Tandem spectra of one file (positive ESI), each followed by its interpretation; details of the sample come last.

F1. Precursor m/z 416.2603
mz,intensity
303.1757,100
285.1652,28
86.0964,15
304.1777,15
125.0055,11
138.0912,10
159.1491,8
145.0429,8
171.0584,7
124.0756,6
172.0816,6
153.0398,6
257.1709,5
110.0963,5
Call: Small ions: 159.1491 C8H19N2O+, 138.0912 C8H12NO+, 124.0756 C7H10NO+, 86.0964 C5H12N+. Retention 0.4 min.

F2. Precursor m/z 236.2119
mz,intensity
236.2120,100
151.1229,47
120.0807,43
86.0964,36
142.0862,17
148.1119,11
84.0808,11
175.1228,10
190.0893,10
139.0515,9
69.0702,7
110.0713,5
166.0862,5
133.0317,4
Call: Ion formula probably C14H26N3+. Retention 0.6 min.
Annotated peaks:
- 69.0702: C5H9+
- 84.0808: C5H10N+
- 86.0964: C5H12N+
- 110.0713: C5H8N3+
- 120.0807: C8H10N+
- 148.1119: C10H14N+
- 151.1229: C9H15N2+
- 236.2120: precursor

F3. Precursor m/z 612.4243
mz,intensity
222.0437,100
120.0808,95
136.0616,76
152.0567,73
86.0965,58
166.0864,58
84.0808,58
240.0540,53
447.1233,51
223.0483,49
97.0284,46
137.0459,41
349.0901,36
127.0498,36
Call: Small ions: 137.0459 C5H5N4O+, 136.0616 C5H6N5+, 127.0498 C5H7N2O2+, 120.0808 C8H10N+, 97.0284 C5H5O2+, 86.0965 C5H12N+, 84.0808 C5H10N+. Retention 0.5 min.

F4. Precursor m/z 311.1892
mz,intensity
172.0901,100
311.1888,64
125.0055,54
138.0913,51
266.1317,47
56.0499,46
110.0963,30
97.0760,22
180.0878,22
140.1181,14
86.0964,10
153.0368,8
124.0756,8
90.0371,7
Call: Neutral losses: C2H7N to 266.1317. Small ions: 140.1181 C7H14N3+, 138.0913 C8H12NO+, 124.0756 C7H10NO+, 110.0963 C7H12N+, 97.0760 C5H9N2+, 86.0964 C5H12N+, 56.0499 C3H6N+. Ranked ion formulas (unconfirmed): C15H27N4OS+ (score 0.25, explains 89%). Retention 0.4 min.

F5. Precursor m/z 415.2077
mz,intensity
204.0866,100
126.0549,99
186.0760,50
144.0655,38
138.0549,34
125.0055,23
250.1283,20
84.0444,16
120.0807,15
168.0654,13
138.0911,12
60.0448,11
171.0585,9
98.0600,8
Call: Small ions: 168.0654 C8H10NO3+, 144.0655 C6H10NO3+, 138.0911 C8H12NO+, 138.0549 C7H8NO2+, 126.0549 C6H8NO2+, 120.0807 C8H10N+, 98.0600 C5H8NO+, 84.0444 C4H6NO+, 60.0448 C2H6NO+. Ranked ion formulas (unconfirmed): C19H31N2O8+ (score 0.22, explains 88%). Retention 0.5 min.

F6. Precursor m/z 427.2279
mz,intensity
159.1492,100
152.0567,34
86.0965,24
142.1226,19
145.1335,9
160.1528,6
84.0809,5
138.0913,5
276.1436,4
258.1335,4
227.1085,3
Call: Likely formula C17H34N2O10 ([M+H]+, ion C17H35N2O10+). Likely class: Organooxygen compounds. This scan alone may not settle the call. Retention 0.4 min.
Annotated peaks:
- 84.0809: C5H10N+
- 86.0965: C5H12N+
- 138.0913: C8H12NO+
- 142.1226: C8H16NO+
- 145.1335: C7H17N2O+
- 159.1492: C8H19N2O+
- 276.1436: C12H22NO6+

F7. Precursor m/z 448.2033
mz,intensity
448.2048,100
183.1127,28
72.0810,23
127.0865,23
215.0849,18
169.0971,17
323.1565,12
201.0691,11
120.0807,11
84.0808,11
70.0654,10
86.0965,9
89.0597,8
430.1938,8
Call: Neutral losses: H2O to 430.1938. Ranked ion formulas (unconfirmed): C17H30N5O9+ (score 0.63, explains 96%). If right, neutral C17H29N5O9, [M+H]+. Assuming C17H30N5O9+: fragment formulas: 430.1938 C17H28N5O8+, 323.1565 C11H23N4O7+, 183.1127 C9H15N2O2+, 169.0971 C8H13N2O2+, 127.0865 C6H11N2O+, 120.0807 C8H10N+, 89.0597 C4H9O2+, 86.0965 C5H12N+, 84.0808 C5H10N+, 72.0810 C4H10N+, 70.0654 C4H8N+. Retention 0.5 min.

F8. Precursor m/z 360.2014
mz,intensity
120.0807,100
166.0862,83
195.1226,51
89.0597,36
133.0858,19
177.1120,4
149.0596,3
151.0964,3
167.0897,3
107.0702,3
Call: Ranked ion formulas (unconfirmed): C17H30NO7+ (score 0.90, explains 90%). Assuming C17H30NO7+: main product ions: 195.1226 C8H19O5+, 166.0862 C9H12NO2+, 89.0597 C4H9O2+. Retention 0.5 min.

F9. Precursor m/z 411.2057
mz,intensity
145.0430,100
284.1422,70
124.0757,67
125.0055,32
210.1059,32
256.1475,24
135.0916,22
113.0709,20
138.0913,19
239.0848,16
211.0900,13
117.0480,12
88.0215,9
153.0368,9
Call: Small ions: 138.0913 C8H12NO+, 135.0916 C8H11N2+, 124.0757 C7H10NO+, 113.0709 C5H9N2O+. Ranked ion formulas (unconfirmed): C19H31N4O4S+ (score 0.29, explains 100%). Retention 0.5 min.

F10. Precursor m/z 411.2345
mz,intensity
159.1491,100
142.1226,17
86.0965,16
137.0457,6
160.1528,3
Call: Likely formula C17H34N2O9 ([M+H]+, ion C17H35N2O9+). This scan alone may not settle the call. Retention 0.4 min.
Annotated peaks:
- 86.0965: C5H12N+
- 142.1226: C8H16NO+
- 159.1491: C8H19N2O+

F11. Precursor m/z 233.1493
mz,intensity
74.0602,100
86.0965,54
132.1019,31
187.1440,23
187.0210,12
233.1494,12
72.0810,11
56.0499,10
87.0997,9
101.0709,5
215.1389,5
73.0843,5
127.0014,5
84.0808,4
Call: Likely formula C10H20N2O4 ([M+H]+, ion C10H21N2O4+). Likely class: Carboxylic acids and derivatives. Retention 0.6 min.
Annotated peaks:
- 56.0499: C3H6N+
- 72.0810: C4H10N+
- 74.0602: C3H8NO+
- 84.0808: C5H10N+
- 86.0965: C5H12N+
- 101.0709: C4H9N2O+
- 132.1019: C6H14NO2+
- 187.1440: C9H19N2O2+
- 215.1389: C10H19N2O3+
- 233.1494: precursor
Candidates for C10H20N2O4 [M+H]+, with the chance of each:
- Threonylleucine, CC(C)CC(NC(=O)C(N)C(C)O)C(=O)O (30%)
- Thr-Ile, CCC(C)C(NC(=O)C(N)C(C)O)C(=O)O (10%)
- not listed (60%)

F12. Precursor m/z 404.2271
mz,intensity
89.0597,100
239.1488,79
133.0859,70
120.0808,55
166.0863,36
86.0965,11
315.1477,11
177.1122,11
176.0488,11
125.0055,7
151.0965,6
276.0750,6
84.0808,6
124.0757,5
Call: Ranked ion formulas (unconfirmed): C19H34NO8+ (score 0.78, explains 89%). Assuming C19H34NO8+: fragments: 239.1488 C10H23O6+, 177.1122 C8H17O4+, 166.0863 C9H12NO2+, 151.0965 C6H15O4+, 89.0597 C4H9O2+. Retention 0.6 min.

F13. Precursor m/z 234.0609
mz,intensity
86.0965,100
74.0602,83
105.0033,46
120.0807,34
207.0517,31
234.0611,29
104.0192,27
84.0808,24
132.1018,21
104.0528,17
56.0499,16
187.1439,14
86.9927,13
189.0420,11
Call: Small ions: 74.0602 C3H8NO+, 56.0499 C3H6N+. Retention 0.4 min.

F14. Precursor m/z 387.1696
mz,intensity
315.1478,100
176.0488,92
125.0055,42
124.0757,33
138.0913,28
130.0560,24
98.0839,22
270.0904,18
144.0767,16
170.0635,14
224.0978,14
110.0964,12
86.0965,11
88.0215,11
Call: Small ions: 144.0767 C5H10N3O2+, 138.0913 C8H12NO+, 124.0757 C7H10NO+, 110.0964 C7H12N+, 86.0965 C5H12N+. Ranked ion formulas (unconfirmed): C16H27N4O5S+ (score 0.15, explains 97%). Retention 0.6 min.

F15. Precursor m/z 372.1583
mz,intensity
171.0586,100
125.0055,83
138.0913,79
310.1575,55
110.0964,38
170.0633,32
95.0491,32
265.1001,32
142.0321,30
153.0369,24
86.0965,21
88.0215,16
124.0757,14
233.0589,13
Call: Ion formula probably C16H26N3O5S+. Retention 0.5 min.
Annotated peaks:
- 86.0965: C5H12N+
- 88.0215: C3H6NS+
- 95.0491: C6H7O+
- 110.0964: C7H12N+
- 124.0757: C7H10NO+
- 125.0055: C6H5OS+
- 138.0913: C8H12NO+
- 142.0321: C6H8NOS+
- 153.0369: C8H9OS+
- 170.0633: C8H12NOS+
- 171.0586: C7H11N2OS+
- 233.0589: C8H13N2O4S+
- 265.1001: C13H17N2O2S+
- 310.1575: C15H24N3O2S+

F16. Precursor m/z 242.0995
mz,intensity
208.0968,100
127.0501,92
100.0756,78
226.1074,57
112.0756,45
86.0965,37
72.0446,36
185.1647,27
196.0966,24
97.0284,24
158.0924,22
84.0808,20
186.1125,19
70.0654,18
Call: Ion formula C9H17NNaO5+; adduct and structure open. This scan alone may not settle the call. Retention 0.5 min.

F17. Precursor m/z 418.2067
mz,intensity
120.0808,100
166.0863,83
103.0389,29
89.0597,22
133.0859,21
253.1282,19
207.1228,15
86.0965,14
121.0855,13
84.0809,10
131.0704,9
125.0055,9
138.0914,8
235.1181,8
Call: Ranked ion formulas (unconfirmed): C19H32NO9+ (score 0.86, explains 90%). Assuming C19H32NO9+: fragment formulas: 253.1282 C10H21O7+, 235.1181 C10H19O6+, 207.1228 C9H19O5+, 166.0863 C9H12NO2+, 131.0704 C6H11O3+, 103.0389 C4H7O3+, 89.0597 C4H9O2+. Retention 0.5 min.

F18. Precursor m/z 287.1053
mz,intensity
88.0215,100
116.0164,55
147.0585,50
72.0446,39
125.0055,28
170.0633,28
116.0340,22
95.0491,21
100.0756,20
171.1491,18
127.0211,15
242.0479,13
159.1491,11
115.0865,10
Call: Likely formula C12H18N2O4S ([M+H]+, ion C12H19N2O4S+). Retention 0.5 min.
Annotated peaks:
- 72.0446: C3H6NO+
- 88.0215: C3H6NS+
- 95.0491: C6H7O+
- 100.0756: C5H10NO+
- 115.0865: C5H11N2O+
- 116.0164: C4H6NOS+
- 116.0340: C4H6NO3+
- 125.0055: C6H5OS+
- 127.0211: C6H7OS+
- 147.0585: C5H11N2OS+
- 170.0633: C8H12NOS+
- 171.1491: C9H19N2O+
- 242.0479: C10H12NO4S+
Candidates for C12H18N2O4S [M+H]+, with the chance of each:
- CN(C)Cc1ccc(CSCCNC(=O)C(=O)O)o1 (in silico) (22%)
- not listed (78%)

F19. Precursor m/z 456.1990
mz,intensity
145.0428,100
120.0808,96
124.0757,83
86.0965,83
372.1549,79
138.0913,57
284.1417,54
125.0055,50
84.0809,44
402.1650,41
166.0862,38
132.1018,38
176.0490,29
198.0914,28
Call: Small ions: 138.0913 C8H12NO+, 132.1018 C6H14NO2+, 124.0757 C7H10NO+, 120.0808 C8H10N+, 86.0965 C5H12N+, 84.0809 C5H10N+. Retention 0.5 min.

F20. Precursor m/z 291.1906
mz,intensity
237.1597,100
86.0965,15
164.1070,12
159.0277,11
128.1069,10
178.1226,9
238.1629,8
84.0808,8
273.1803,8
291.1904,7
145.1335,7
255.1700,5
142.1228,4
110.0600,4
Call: Ion formula probably C13H27N2O5+. Retention 0.4 min.
Annotated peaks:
- 84.0808: C5H10N+
- 86.0965: C5H12N+
- 128.1069: C7H14NO+
- 142.1228: C8H16NO+
- 145.1335: C7H17N2O+
- 164.1070: C10H14NO+
- 178.1226: C11H16NO+
- 237.1597: C13H21N2O2+
- 255.1700: C13H23N2O3+
- 273.1803: C13H25N2O4+
- 291.1904: precursor
Candidates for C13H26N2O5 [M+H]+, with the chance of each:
- CCC(=O)NCCCCCNCC(=O)C(O)C(O)CO (in silico) (13%)
- not listed (87%)

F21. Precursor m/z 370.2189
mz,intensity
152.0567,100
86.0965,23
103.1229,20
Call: Ranked ion formulas (unconfirmed): C15H36N3O3S2+ (score 0.63, explains 96%). If right, neutral C15H35N3O3S2, [M+H]+. Assuming C15H36N3O3S2+: main product ions: 152.0567 C5H14NS2+, 103.1229 C5H15N2+, 86.0965 C5H12N+. Retention 0.4 min.

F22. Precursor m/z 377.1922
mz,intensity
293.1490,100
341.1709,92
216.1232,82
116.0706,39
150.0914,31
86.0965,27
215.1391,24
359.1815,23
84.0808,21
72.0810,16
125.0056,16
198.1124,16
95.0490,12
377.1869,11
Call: Likely formula C16H28N2O8 ([M+H]+, ion C16H29N2O8+). Likely class: Carboxylic acids and derivatives. Retention 0.5 min.
Annotated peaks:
- 72.0810: C4H10N+
- 84.0808: C5H10N+
- 86.0965: C5H12N+
- 95.0490: C6H7O+
- 116.0706: C5H10NO2+
- 150.0914: C9H12NO+
- 198.1124: C10H16NO3+
- 215.1391: C10H19N2O3+
- 216.1232: C10H18NO4+
- 293.1490: C15H21N2O4+
- 341.1709: C16H25N2O6+
- 359.1815: C16H27N2O7+
Candidates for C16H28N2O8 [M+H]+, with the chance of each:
- CC(C)C(NCC(=O)C(O)C(O)C(O)CO)C(=O)N1CCCC1C(=O)O (in silico) (9%)
- CC(C)C(NCC1(O)OC(CO)C(O)C1O)C(=O)N1CCCC1C(=O)O (in silico) (5%)
- not listed (86%)

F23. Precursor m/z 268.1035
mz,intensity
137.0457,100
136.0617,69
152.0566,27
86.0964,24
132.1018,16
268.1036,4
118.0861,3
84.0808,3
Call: [M+H]+ of C10H13N5O4, probably Adenosine, Nc1ncnc2c1ncn2C1OC(CO)C(O)C1O. Likely class: Purine nucleosides. Retention 0.4 min.
Annotated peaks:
- 136.0617: C5H6N5+ protonated adenine
- 137.0457: C5H5N4O+
- 152.0566: C5H6N5O+
- 268.1036: precursor
Candidates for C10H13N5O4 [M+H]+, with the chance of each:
- Adenosine, Nc1ncnc2c1ncn2C1OC(CO)C(O)C1O (79%)
- not listed (21%)

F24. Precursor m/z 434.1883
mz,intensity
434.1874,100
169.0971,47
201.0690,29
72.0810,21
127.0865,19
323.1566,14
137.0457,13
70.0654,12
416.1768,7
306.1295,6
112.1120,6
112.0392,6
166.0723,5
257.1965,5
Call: Likely formula C17H31N5O4S2 ([M+H]+, ion C17H32N5O4S2+). Likely class: Carboxylic acids and derivatives. Retention 0.4 min.
Annotated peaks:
- 70.0654: C4H8N+
- 72.0810: C4H10N+
- 112.0392: C5H6NO2+
- 112.1120: C7H14N+
- 127.0865: C6H11N2O+
- 169.0971: C8H13N2O2+
- 257.1965: C12H25N4O2+
- 306.1295: C12H24N3O2S2+
- 323.1566: C12H27N4O2S2+
- 416.1768: C17H30N5O3S2+
- 434.1874: precursor

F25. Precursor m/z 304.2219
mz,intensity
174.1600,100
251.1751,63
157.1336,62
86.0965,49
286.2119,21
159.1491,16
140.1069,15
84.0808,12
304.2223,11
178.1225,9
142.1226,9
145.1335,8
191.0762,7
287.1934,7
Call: Tentatively CC(C)(CO)C(O)C(=O)NCCC(=O)NCCCCCN (C14H29N3O4, [M+H]+). Likely class: Carboxylic acids and derivatives. Retention 0.4 min.
Annotated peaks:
- 84.0808: C5H10N+
- 86.0965: C5H12N+
- 140.1069: C8H14NO+
- 142.1226: C8H16NO+
- 145.1335: C7H17N2O+
- 157.1336: C8H17N2O+
- 159.1491: C8H19N2O+
- 174.1600: C8H20N3O+
- 178.1225: C11H16NO+
- 251.1751: C14H23N2O2+
- 286.2119: C14H28N3O3+
- 304.2223: precursor
Candidates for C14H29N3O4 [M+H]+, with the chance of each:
- CC(C)(CO)C(O)C(=O)NCCC(=O)NCCCCCN (64%)
- not listed (36%)

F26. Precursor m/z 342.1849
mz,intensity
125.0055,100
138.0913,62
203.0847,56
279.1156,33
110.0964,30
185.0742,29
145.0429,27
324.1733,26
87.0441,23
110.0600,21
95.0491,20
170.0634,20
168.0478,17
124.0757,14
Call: Ion formula probably C16H28N3O3S+. Retention 0.5 min.
Annotated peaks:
- 87.0441: C4H7O2+
- 95.0491: C6H7O+
- 110.0600: C6H8NO+
- 110.0964: C7H12N+
- 124.0757: C7H10NO+
- 125.0055: C6H5OS+
- 138.0913: C8H12NO+
- 145.0429: C5H9N2OS+
- 168.0478: C8H10NOS+
- 170.0634: C8H12NOS+
- 185.0742: C8H13N2OS+
- 203.0847: C8H15N2O2S+
- 279.1156: C14H19N2O2S+
- 324.1733: C16H26N3O2S+

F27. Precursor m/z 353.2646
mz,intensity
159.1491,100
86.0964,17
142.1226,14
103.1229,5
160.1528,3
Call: Small ions: 159.1491 C8H19N2O+, 142.1226 C8H16NO+, 86.0964 C5H12N+. Ranked ion formulas (unconfirmed): C16H37N2O6+ (score 0.30, explains 92%). Retention 0.4 min.

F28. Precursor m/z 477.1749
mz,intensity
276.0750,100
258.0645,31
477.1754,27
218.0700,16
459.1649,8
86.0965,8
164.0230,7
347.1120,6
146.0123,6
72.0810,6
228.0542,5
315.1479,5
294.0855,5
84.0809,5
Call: Small ions: 86.0965 C5H12N+, 84.0809 C5H10N+, 72.0810 C4H10N+. Retention 0.6 min.

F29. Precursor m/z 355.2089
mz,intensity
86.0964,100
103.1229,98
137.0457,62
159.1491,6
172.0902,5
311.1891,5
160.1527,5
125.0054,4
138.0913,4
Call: Small ions: 159.1491 C8H19N2O+, 137.0457 C5H5N4O+, 103.1229 C5H15N2+, 86.0964 C5H12N+. Retention 0.4 min.

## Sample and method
Source: Homo sapiens
Mass spectrometer: Q Exactive
Study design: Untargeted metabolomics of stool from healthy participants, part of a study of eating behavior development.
Clinical group: healthy
Method: C18 RP-UHPLC, Q Exactive, positive mode
Extract: ethanol-water (9:1)
Material: stool
Project: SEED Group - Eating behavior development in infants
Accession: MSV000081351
